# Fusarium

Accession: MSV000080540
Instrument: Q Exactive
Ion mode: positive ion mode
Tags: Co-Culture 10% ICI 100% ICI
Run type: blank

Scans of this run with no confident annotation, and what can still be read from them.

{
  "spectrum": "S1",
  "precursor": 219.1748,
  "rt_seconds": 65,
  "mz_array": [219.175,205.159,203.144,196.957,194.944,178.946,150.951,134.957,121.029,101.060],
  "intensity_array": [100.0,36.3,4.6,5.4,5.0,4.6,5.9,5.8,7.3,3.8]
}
Ion formula probably C15H23O+.

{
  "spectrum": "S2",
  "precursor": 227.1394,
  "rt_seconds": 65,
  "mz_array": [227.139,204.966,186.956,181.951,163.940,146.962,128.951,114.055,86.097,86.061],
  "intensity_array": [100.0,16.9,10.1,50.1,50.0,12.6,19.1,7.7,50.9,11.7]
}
Ion C11H19N2O3+, likely [M+H]+ of C11H18N2O3; structure open.

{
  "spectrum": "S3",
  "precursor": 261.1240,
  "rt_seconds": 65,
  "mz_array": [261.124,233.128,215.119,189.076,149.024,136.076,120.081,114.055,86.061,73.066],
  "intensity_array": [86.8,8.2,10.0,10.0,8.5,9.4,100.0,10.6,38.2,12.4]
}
Tentatively cyclo(Phe-4-Hyp), O=C1C(Cc2ccccc2)N=C(O)C2CC(O)CN12 or a related isomer (C14H16N2O3, [M+H]+).
Peaks:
261.124: precursor
233.128: C13H17N2O2+
215.119: C13H15N2O+
149.024: C8H5O3+
136.076: C8H10NO+
120.081: C8H10N+
114.055: C5H8NO2+
86.061: C4H8NO+
73.066: C4H9O+
Ranked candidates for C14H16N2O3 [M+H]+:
cyclo(Phe-4-Hyp), O=C1C(Cc2ccccc2)N=C(O)C2CC(O)CN12 (0.18)
cyclo(-L-Phe-D-6-Hyp), O=C1C(Cc2ccccc2)N=C(O)C2(O)CCCN12 (0.07)
not listed (0.75)

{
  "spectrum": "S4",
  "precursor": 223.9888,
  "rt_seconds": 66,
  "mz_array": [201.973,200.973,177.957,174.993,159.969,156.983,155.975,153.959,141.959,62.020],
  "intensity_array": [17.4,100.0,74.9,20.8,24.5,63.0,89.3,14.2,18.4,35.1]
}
Reads as inorganic or metal-containing ion.

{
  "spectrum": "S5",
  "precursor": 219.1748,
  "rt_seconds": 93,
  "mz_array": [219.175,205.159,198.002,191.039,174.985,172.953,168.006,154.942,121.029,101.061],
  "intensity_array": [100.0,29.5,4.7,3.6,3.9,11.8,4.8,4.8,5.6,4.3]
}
Ion formula probably C15H23O+.

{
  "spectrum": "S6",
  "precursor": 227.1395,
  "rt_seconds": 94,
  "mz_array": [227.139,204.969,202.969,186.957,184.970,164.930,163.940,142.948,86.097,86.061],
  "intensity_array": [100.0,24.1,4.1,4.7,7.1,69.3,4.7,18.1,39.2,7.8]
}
Ion formula probably C11H19N2O3+. The call may need more than this one scan.

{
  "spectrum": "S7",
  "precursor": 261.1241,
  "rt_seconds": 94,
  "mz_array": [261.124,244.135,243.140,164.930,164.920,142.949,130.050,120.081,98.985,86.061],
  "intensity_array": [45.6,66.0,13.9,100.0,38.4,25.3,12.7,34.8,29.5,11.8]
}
Small ions: 130.050 C5H8NO3+, 120.081 C8H10N+, 86.061 C4H8NO+. Often a marker: 120.081 (phenylalanine immonium); isomers are possible.

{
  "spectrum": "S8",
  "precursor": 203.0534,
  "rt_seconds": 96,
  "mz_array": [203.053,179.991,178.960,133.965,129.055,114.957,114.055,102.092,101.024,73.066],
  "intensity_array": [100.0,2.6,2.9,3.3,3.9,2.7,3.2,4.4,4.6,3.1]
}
Small ions: 73.066 C4H9O+.

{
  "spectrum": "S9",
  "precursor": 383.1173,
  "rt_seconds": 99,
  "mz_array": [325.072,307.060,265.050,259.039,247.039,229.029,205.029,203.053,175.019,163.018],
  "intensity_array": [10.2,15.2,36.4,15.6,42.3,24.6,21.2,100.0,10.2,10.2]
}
Formula candidates: C19H19N4O3S+ (80% of fragment height). If right, neutral C19H18N4O3S, [M+H]+.

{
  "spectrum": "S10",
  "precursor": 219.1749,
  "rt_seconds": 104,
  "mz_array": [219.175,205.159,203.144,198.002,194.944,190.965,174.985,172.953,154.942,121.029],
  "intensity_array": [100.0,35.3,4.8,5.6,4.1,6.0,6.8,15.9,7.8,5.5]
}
Ion formula probably C15H23O+.

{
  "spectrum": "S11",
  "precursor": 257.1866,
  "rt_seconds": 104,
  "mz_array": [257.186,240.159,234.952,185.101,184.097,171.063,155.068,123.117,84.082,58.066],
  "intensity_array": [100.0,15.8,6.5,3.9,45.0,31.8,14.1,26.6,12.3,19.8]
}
Small ions: 123.117 C9H15+, 84.082 C5H10N+. Often a marker: 84.082 (lysine or pipecolate immonium); isomers are possible.

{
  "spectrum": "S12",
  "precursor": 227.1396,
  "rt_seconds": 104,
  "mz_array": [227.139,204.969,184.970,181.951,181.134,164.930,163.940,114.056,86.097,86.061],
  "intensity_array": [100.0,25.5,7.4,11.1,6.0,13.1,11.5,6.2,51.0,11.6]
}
Ion formula probably C11H19N2O3+.
Peaks:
227.139: precursor
181.134: C10H17N2O+
114.056: C5H8NO2+
86.097: C5H12N+
86.061: C4H8NO+

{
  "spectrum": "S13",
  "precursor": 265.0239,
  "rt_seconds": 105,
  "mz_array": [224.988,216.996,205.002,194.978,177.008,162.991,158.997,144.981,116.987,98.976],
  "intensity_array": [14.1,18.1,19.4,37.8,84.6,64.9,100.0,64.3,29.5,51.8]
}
Probably not a sample metabolite as such: calcium adduct ion, CaC7H13O8+.

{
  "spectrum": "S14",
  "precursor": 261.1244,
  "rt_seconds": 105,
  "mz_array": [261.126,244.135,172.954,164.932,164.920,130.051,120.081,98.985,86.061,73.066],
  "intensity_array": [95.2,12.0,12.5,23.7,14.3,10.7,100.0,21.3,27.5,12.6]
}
Tentatively cyclo(Phe-4-Hyp), O=C1C(Cc2ccccc2)N=C(O)C2CC(O)CN12 or a related isomer (C14H16N2O3, [M+H]+). This scan alone may not settle the call.
Peaks:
261.126: precursor
130.051: C5H8NO3+
120.081: C8H10N+
86.061: C4H8NO+
73.066: C4H9O+
Ranked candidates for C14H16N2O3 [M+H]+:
cyclo(Phe-4-Hyp), O=C1C(Cc2ccccc2)N=C(O)C2CC(O)CN12 (0.25)
cyclo(-L-Phe-D-6-Hyp), O=C1C(Cc2ccccc2)N=C(O)C2(O)CCCN12 (0.05)
not listed (0.70)

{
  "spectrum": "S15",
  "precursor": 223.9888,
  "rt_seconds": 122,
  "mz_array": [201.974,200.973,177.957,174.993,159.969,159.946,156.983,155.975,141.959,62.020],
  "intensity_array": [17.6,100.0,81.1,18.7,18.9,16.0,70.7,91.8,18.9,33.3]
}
Reads as inorganic or metal-containing ion.

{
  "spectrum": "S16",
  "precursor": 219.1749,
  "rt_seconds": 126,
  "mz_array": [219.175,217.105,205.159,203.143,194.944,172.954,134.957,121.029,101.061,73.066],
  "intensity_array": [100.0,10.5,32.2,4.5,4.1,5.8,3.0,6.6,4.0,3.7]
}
Ion formula probably C15H23O+.
Peaks:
219.175: precursor
205.159: C14H21O+
203.143: C14H19O+
73.066: C4H9O+

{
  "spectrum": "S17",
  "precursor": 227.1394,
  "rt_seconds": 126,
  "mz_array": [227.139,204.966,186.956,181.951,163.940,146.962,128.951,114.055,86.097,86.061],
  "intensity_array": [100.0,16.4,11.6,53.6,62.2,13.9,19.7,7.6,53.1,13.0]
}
Ion C11H19N2O3+, likely [M+H]+ of C11H18N2O3; structure open.

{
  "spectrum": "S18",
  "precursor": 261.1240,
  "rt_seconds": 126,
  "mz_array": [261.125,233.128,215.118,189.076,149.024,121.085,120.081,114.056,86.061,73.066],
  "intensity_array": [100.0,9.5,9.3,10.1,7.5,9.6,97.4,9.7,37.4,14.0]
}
Tentatively cyclo(Phe-4-Hyp), O=C1C(Cc2ccccc2)N=C(O)C2CC(O)CN12 or a related isomer (C14H16N2O3, [M+H]+).
Peaks:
261.125: precursor
233.128: C13H17N2O2+
215.118: C13H15N2O+
149.024: C8H5O3+
120.081: C8H10N+
114.056: C5H8NO2+
86.061: C4H8NO+
73.066: C4H9O+
Ranked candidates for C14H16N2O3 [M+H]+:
cyclo(Phe-4-Hyp), O=C1C(Cc2ccccc2)N=C(O)C2CC(O)CN12 (0.17)
cyclo(-L-Phe-D-6-Hyp), O=C1C(Cc2ccccc2)N=C(O)C2(O)CCCN12 (0.07)
not listed (0.76)

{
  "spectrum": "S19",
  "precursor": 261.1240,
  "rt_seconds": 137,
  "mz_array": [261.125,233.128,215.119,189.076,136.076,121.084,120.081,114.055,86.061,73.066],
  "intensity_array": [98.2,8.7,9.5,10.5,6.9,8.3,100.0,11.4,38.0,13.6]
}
Tentatively cyclo(Phe-4-Hyp), O=C1C(Cc2ccccc2)N=C(O)C2CC(O)CN12 or a related isomer (C14H16N2O3, [M+H]+).
Peaks:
261.125: precursor
233.128: C13H17N2O2+
215.119: C13H15N2O+
136.076: C8H10NO+
120.081: C8H10N+
114.055: C5H8NO2+
86.061: C4H8NO+
73.066: C4H9O+
Ranked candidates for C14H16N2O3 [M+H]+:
cyclo(Phe-4-Hyp), O=C1C(Cc2ccccc2)N=C(O)C2CC(O)CN12 (0.17)
cyclo(-L-Phe-D-6-Hyp), O=C1C(Cc2ccccc2)N=C(O)C2(O)CCCN12 (0.07)
not listed (0.76)

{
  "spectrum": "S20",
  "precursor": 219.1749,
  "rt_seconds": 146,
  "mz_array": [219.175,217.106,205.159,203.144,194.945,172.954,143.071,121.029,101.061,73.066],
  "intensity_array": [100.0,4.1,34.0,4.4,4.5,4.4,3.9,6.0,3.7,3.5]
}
Ion formula probably C15H23O+.
Peaks:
219.175: precursor
205.159: C14H21O+
203.144: C14H19O+
73.066: C4H9O+

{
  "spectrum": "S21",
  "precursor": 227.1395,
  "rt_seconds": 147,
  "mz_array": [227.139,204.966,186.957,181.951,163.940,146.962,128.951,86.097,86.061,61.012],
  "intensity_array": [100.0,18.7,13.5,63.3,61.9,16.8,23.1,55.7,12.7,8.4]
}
Ion C11H19N2O3+, likely [M+H]+ of C11H18N2O3; structure open. Much of the strong signal is not assigned to this ion.

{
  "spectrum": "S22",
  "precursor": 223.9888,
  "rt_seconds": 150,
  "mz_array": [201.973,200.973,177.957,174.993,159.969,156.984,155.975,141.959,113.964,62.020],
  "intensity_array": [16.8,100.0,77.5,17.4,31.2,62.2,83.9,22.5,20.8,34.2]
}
Reads as inorganic or metal-containing ion.

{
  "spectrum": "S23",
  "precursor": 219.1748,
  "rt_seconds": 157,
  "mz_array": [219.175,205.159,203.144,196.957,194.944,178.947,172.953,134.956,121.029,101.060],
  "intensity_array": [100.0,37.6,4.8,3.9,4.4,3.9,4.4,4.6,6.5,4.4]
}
Ion formula probably C15H23O+.
Peaks:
219.175: precursor
205.159: C14H21O+
203.144: C14H19O+

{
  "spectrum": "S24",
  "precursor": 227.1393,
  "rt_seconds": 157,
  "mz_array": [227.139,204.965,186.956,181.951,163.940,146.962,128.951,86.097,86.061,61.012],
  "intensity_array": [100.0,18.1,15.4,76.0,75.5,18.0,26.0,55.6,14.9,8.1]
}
Ion formula probably C11H19N2O3+. This scan alone may not settle the call. Much of the strong signal is not assigned to this ion.

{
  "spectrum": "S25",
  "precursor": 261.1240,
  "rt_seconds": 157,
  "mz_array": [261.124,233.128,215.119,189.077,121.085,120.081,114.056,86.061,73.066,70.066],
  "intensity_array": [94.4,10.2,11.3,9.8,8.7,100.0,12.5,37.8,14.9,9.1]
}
Tentatively cyclo(Phe-4-Hyp), O=C1C(Cc2ccccc2)N=C(O)C2CC(O)CN12 or a related isomer (C14H16N2O3, [M+H]+). Likely class: Carboxylic acids and derivatives.
Peaks:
261.124: precursor
215.119: C13H15N2O+
120.081: C8H10N+
114.056: C5H8NO2+
86.061: C4H8NO+
73.066: C4H9O+
70.066: C4H8N+
Ranked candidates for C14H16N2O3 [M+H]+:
cyclo(Phe-4-Hyp), O=C1C(Cc2ccccc2)N=C(O)C2CC(O)CN12 (0.17)
cyclo(-L-Phe-D-6-Hyp), O=C1C(Cc2ccccc2)N=C(O)C2(O)CCCN12 (0.07)
not listed (0.76)

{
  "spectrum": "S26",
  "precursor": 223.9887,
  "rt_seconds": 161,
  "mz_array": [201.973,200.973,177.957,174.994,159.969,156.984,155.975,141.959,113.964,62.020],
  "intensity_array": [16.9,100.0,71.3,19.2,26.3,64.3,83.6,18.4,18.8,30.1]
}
Reads as inorganic or metal-containing ion.

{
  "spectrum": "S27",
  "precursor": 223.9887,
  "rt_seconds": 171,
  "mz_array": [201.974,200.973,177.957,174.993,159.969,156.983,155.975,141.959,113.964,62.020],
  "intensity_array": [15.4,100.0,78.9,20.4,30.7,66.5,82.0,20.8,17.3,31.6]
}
Reads as inorganic or metal-containing ion.

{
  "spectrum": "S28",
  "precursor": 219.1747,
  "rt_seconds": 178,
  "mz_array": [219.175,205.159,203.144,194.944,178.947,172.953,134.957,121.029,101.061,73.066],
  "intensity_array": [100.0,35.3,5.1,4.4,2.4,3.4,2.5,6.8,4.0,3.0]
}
Ion formula probably C15H23O+.
Peaks:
219.175: precursor
205.159: C14H21O+
203.144: C14H19O+
73.066: C4H9O+

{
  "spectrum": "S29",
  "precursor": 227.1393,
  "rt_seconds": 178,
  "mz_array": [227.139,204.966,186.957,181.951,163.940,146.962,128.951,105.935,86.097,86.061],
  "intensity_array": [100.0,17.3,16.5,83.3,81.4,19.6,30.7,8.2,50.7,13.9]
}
Ion formula C11H19N2O3+; adduct and structure open. This scan alone may not settle the call. Much of the strong signal is not assigned to this ion.

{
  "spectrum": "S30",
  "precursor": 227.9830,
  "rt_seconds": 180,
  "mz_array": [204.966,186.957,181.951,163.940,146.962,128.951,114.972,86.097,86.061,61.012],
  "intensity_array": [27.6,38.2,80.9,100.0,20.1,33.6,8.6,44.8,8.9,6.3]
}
Reads as inorganic or metal-containing ion.
